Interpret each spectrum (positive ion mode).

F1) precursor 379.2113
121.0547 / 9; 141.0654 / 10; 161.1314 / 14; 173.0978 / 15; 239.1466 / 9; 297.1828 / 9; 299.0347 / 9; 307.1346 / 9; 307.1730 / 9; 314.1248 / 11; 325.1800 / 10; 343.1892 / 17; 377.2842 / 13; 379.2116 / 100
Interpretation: [M+H]+ of C21H30O6; a weak lead is 6-beta-Hydroxycortisol, CC12CCC(=O)C=C1C(O)CC1C2C(O)CC2(C)C1CCC2(O)C(=O)CO or something close to it. Elutes at 269 s.

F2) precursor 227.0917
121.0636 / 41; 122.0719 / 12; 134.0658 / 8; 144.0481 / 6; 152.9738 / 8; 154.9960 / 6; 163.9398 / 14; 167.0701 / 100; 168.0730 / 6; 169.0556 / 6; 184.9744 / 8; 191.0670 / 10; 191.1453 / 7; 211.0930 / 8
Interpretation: Best ion formula, uncertain: C11H15O5+. Elutes at 271 s.
Peak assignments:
122.0719 C8H10O+•
167.0701 C9H11O3+ (loss of C2H4O2)

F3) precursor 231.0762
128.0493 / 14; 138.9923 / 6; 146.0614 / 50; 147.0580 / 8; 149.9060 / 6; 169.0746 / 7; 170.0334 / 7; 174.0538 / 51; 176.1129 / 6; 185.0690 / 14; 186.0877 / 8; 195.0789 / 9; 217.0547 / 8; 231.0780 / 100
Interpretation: Likely formula C12H10N2O3 ([M+H]+, ion C12H11N2O3+). Elutes at 276 s.

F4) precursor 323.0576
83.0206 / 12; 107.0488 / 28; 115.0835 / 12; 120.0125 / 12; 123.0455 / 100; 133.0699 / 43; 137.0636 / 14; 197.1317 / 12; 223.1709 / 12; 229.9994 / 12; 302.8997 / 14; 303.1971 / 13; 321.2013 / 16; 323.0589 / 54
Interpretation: Likely formula C15H14O6S ([M+H]+, ion C15H15O6S+). Elutes at 276 s.

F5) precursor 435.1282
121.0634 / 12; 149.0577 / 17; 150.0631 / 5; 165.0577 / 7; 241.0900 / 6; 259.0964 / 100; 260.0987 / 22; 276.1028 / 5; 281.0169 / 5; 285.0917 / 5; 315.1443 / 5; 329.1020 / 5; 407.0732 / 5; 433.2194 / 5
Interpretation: Likely formula C21H22O10 ([M+H]+, ion C21H23O10+). A better scan would help confirm this. Elutes at 290 s.
Peak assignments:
259.0964 C15H15O4+
285.0917 C20H13O2+
329.1020 C18H17O6+
Chance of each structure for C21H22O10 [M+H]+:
CC(C(=O)c1ccc(OC2OC(C(=O)O)C(O)C(O)C2O)cc1O)c1ccc(O)cc1, p=19%
not listed, p=81%

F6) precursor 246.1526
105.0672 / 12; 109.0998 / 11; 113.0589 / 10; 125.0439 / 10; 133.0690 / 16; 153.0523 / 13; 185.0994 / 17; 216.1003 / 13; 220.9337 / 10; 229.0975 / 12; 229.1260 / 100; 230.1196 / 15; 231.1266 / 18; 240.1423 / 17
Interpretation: Best ion formula, uncertain: C12H24NO2S+. Elutes at 296 s.
Peak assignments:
113.0589 C6H9O2+
133.0690 C6H13OS+
185.0994 C10H17OS+ (loss of C2H7NO)
229.1260 C12H21O2S+ (loss of NH3)
230.1196 C11H20NO2S+ (loss of CH4)

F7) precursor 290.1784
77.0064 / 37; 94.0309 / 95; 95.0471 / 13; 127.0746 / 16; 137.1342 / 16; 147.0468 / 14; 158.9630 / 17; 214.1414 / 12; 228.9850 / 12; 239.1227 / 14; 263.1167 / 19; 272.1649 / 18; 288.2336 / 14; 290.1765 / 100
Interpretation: No confident match or formula. Elutes at 314 s.

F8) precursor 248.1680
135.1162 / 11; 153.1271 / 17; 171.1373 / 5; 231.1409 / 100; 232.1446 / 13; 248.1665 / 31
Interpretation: Best ion formula, uncertain: C12H26NO2S+. Elutes at 326 s.
Peak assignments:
135.1162 C10H15+
153.1271 C10H17O+ (loss of C2H9NOS)
171.1373 C10H19O2+ (loss of C2H7NS)
231.1409 C12H23O2S+ (loss of NH3)
248.1665 C12H26NO2S+ (precursor)

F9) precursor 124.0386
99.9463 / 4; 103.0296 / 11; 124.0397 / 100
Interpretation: Best ion formula, uncertain: C6H6NO2+. A better scan would help confirm this. Elutes at 333 s.

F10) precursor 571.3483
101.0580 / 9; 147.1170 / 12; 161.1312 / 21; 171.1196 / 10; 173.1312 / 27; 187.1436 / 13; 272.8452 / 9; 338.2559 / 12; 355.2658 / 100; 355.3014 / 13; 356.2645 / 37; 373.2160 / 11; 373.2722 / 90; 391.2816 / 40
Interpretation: Ion formula C30H51O10+; adduct and structure open. A better scan would help confirm this. Elutes at 337 s.

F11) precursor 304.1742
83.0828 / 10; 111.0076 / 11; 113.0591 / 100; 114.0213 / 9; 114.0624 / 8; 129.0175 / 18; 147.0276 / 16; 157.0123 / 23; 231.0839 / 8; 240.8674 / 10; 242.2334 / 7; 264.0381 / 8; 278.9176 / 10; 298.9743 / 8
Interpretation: Candidate ion formulas, none certain: C14H26NO6+ (36% of fragment height). Elutes at 380 s.

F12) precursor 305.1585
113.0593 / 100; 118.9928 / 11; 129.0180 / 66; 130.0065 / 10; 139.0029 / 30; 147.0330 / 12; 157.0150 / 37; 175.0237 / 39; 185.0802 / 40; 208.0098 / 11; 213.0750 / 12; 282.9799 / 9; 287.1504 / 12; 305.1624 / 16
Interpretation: Best ion formula, uncertain: C14H25O7+. A better scan would help confirm this. Elutes at 382 s.
Peak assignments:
113.0593 C6H9O2+
129.0180 C5H5O4+
175.0237 C6H7O6+
185.0802 C9H13O4+
287.1504 C14H23O6+ (loss of H2O)
305.1624 C14H25O7+ (precursor)
Chance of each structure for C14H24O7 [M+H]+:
5-butoxy-3-butoxycarbonyl-3-hydroxy-5-oxopentanoic acid, CCCCOC(=O)CC(O)(CC(=O)O)C(=O)OCCCC, p=5%
2-[2-(2-ethylhexoxy)-2-oxoethyl]-2-hydroxybutanedioic acid, CCCCC(CC)COC(=O)CC(O)(CC(=O)O)C(=O)O, p=3%
CCC(C)OC(=O)CC(O)(CC(=O)OC(C)CC)C(=O)O, p=3%
not listed, p=89%

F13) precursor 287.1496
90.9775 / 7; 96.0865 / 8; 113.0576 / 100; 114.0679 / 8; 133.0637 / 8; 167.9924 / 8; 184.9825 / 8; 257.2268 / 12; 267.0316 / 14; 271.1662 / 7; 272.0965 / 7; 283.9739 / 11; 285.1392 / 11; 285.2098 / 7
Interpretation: Best ion formula, uncertain: C14H23O6+. This ion alone may not settle the call. Much of the strong signal is not assigned to this ion. Elutes at 382 s.

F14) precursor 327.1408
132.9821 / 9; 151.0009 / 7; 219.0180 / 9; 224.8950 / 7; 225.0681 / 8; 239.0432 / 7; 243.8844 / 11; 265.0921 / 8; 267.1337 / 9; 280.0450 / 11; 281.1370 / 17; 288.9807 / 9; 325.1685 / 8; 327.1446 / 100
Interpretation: Best ion formula, uncertain: C14H24NaO7+. This ion alone may not settle the call. Elutes at 384 s.

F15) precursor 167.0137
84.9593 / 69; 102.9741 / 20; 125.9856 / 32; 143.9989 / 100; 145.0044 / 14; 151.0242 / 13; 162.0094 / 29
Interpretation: Reads as inorganic or metal-containing ion. Elutes at 391 s.

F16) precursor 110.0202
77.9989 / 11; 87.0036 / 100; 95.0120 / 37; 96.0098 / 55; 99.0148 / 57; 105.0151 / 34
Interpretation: Probably not a sample metabolite as such: magnesium adduct ion, MgC2H7O2Na+. A better scan would help confirm this. Elutes at 391 s.

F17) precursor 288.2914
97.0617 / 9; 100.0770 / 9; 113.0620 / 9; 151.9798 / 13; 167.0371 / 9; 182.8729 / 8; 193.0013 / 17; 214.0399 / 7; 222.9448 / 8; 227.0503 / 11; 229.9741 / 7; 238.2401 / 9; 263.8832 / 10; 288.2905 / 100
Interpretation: Best ion formula, uncertain: C17H38NO2+. Elutes at 407 s.

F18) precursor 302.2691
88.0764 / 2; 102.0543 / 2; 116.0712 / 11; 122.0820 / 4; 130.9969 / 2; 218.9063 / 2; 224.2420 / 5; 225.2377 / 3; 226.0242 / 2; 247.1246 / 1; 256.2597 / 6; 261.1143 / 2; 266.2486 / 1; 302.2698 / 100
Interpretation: Best ion formula, uncertain: C17H36NO3+. Elutes at 426 s.

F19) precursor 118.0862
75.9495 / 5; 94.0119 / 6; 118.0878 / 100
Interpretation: Best ion formula, uncertain: C5H12NO2+. A better scan would help confirm this. Elutes at 439 s.

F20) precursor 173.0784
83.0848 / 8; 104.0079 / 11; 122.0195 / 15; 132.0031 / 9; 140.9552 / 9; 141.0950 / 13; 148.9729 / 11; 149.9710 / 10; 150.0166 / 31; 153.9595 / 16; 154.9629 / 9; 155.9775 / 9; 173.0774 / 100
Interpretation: Best ion formula, uncertain: C6H14NaO4+. The call may need more than this one scan. Elutes at 487 s.

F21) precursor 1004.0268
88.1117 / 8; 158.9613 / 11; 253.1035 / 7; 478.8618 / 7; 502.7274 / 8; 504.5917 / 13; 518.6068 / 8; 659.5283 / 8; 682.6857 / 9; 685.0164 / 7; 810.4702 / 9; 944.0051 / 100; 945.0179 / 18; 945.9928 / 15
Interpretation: Neutral losses: C2H4O2 to 944.0051. Elutes at 585 s.

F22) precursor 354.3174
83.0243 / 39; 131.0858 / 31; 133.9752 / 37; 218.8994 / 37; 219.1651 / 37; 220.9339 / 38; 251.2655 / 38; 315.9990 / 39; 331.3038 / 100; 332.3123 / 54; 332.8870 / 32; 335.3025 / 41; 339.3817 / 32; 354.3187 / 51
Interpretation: No annotation. Elutes at 587 s.

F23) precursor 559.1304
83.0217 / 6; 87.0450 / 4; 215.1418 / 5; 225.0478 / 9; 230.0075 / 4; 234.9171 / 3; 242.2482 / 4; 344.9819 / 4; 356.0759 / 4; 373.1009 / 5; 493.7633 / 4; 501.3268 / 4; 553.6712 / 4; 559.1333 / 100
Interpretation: Not annotated. Elutes at 645 s.

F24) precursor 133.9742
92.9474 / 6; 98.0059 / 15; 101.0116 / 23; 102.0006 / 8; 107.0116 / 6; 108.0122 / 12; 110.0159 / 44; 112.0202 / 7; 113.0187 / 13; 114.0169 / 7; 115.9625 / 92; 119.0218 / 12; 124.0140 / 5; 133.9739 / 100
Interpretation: Probably not a sample metabolite as such: nickel adduct ion, NiC2H6NO2+. Elutes at 668 s.

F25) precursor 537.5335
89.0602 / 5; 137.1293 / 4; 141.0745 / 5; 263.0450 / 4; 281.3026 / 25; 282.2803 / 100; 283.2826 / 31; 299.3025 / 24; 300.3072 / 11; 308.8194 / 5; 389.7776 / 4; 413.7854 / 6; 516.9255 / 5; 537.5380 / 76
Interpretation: Best ion formula, uncertain: C34H69N2O2+. Elutes at 705 s.
Peak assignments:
282.2803 C18H36NO+
537.5380 C34H69N2O2+ (precursor)
Chance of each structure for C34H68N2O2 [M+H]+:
N-[2-(hexadecanoylamino)ethyl]hexadecanamide, CCCCCCCCCCCCCCCC(=O)NCCNC(=O)CCCCCCCCCCCCCCC, p=37%
not listed, p=63%

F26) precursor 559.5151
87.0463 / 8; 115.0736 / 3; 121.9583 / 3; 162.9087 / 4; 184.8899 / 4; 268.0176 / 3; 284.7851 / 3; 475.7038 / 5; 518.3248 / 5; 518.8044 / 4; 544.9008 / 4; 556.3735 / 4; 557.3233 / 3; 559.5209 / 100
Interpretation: Best ion formula, uncertain: C34H68N2NaO2+. This ion alone may not settle the call. Elutes at 715 s.

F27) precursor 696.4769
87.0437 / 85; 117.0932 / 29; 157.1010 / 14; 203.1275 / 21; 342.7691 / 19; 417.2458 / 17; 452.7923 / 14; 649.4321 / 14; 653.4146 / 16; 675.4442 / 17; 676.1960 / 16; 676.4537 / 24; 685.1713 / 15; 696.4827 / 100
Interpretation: No annotation. Elutes at 721 s.

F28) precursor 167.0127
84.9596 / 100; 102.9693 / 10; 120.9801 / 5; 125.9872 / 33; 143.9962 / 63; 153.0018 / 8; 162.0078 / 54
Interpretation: Reads as inorganic or metal-containing ion. Elutes at 803 s.

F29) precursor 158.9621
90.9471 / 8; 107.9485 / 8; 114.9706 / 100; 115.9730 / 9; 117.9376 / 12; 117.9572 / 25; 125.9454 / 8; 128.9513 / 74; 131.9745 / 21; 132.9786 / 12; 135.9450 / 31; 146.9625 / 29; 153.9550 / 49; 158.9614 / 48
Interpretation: Reads as inorganic or metal-containing ion. Elutes at 809 s.

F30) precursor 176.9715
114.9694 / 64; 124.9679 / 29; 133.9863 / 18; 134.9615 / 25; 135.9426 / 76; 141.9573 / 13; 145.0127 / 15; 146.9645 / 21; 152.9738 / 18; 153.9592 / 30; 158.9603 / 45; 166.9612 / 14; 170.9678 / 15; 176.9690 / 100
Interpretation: Neutral losses: H2O to 158.9603, C2H2O to 134.9615. Elutes at 822 s.

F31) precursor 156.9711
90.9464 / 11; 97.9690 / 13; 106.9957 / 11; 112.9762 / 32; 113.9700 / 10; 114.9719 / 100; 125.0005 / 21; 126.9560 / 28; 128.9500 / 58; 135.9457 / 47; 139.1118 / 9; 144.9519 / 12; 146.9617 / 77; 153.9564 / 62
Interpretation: Reads as inorganic or metal-containing ion. Elutes at 846 s.

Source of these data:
Source: Mus musculus
Instrument: maXis
This injection: treatment: saline, Streptococcus; material: urine
Dataset: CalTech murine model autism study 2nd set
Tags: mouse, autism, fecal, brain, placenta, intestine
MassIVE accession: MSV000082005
